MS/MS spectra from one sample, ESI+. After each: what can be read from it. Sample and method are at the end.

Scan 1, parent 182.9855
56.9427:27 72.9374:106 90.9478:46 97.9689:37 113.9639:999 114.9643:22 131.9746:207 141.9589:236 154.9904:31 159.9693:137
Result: Likely inorganic or metal-containing ion. Observed at 3.7 min.

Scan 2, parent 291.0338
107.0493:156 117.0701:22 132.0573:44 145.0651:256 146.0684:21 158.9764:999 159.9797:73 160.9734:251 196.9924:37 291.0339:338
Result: Tentative composition C16H13Cl2O+. Observed at 3.8 min.
Annotated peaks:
  291.0339 precursor
  158.9764 C7H5Cl2+
  145.0651 C10H9O+
  107.0493 C7H7O+

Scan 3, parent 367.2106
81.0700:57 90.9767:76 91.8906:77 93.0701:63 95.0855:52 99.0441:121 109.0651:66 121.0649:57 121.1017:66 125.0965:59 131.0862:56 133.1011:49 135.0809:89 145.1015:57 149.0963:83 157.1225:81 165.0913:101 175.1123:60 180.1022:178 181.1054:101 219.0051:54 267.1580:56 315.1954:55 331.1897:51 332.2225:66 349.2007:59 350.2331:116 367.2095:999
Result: Precursor loses H2O to 349.2007, 2 H2O to 331.1897. By mass alone: 165.0913 C10H13O2+, 157.1225 C9H17O2+, 149.0963 C10H13O+, 145.1015 C11H13+, 135.0809 C9H11O+, 133.1011 C10H13+, 131.0862 C10H11+, 125.0965 C8H13O+, 121.1017 C9H13+, 121.0649 C8H9O+, 109.0651 C7H9O+, 99.0441 C5H7O2+, 95.0855 C7H11+, 93.0701 C7H9+, 81.0700 C6H9+. Observed at 3.6 min.

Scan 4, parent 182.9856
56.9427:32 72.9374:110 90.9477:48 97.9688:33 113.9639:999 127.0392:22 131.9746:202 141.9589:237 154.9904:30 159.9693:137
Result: Likely inorganic or metal-containing ion. Observed at 3.9 min.

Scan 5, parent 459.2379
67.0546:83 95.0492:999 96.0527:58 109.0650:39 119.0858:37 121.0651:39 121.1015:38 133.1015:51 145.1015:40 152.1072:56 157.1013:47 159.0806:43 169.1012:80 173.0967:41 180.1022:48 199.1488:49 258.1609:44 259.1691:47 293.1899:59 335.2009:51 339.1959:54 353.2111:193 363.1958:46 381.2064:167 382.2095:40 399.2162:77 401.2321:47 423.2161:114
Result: Ion C26H35O7+, likely [M+H]+ of C26H34O7; structure open. Observed at 3.6 min.
Annotated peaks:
  423.2161 C26H31O5+ (2 H2O lost)
  401.2321 C24H33O5+ (C2H2O2 lost)
  399.2162 C24H31O5+ (C2H4O2 lost)
  381.2064 C24H29O4+ (C2H6O3 lost)
  363.1958 C24H27O3+ (C2H8O4 lost)
  353.2111 C23H29O3+
  339.1959 C22H27O3+
  335.2009 C23H27O2+
  293.1899 C21H25O+
  259.1691 C17H23O2+
  199.1488 C15H19+
  173.0967 C12H13O+
  169.1012 C13H13+
  159.0806 C11H11O+
  157.1013 C12H13+
  145.1015 C11H13+
  133.1015 C10H13+
  95.0492 C6H7O+
  67.0546 C5H7+

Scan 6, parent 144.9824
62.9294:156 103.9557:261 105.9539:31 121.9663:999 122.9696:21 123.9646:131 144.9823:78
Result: Likely inorganic or metal-containing ion. Observed at 3.8 min.

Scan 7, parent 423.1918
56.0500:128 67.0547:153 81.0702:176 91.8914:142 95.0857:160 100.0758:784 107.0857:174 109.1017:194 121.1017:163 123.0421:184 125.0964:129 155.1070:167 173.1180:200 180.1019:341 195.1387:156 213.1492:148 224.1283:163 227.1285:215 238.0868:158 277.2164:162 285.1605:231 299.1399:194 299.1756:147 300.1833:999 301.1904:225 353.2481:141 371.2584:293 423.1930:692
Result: Tentative composition C24H27N2O5+. Observed at 3.7 min.
Possible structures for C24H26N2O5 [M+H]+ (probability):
  COc1cc(O)ccc1OCCNCC(O)COc1cccc2[nH]c3ccccc3c12 24%
  COc1ccccc1OCCNCC(O)COc1ccc(O)c2[nH]c3ccccc3c12 10%
  COc1ccc(O)cc1OCCNCC(O)COc1cccc2[nH]c3ccccc3c12 9%
  COc1ccccc1OCCNCC(O)COc1cccc2[nH]c3c(O)cccc3c12 5%
  something else 52%
Annotated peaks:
  423.1930 precursor
  300.1833 C18H24N2O2+•
  299.1756 C18H23N2O2+
  299.1399 C17H19N2O3+
  285.1605 C17H21N2O2+
  238.0868 C15H12NO2+
  227.1285 C12H19O4+
  224.1283 C12H18NO3+
  213.1492 C12H21O3+
  195.1387 C12H19O2+
  180.1019 C10H14NO2+
  173.1180 C9H17O3+
  155.1070 C9H15O2+
  125.0964 C8H13O+
  121.1017 C9H13+
  109.1017 C8H13+
  107.0857 C8H11+
  100.0758 C5H10NO+
  95.0857 C7H11+
  81.0702 C6H9+
  67.0547 C5H7+
  56.0500 C3H6N+

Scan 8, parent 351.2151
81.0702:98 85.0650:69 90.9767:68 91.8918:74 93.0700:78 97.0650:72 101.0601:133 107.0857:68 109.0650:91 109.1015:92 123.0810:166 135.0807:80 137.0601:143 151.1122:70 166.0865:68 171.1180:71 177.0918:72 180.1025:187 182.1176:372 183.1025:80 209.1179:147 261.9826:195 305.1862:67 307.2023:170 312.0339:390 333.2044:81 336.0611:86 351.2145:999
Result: Precursor loses H2O to 333.2044. By mass alone: 151.1122 C10H15O+, 137.0601 C8H9O2+, 135.0807 C9H11O+, 123.0810 C8H11O+, 109.1015 C8H13+, 109.0650 C7H9O+, 107.0857 C8H11+, 101.0601 C5H9O2+, 97.0650 C6H9O+, 93.0700 C7H9+, 85.0650 C5H9O+, 81.0702 C6H9+. Observed at 3.7 min.

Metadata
Organism: Homo sapiens
MS platform: Q Exactive
Study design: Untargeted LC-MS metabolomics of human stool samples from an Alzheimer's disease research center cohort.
This injection: material: stool
Title: U19 Stanford ADRC Samples
Keywords: metabolomics, stool samples
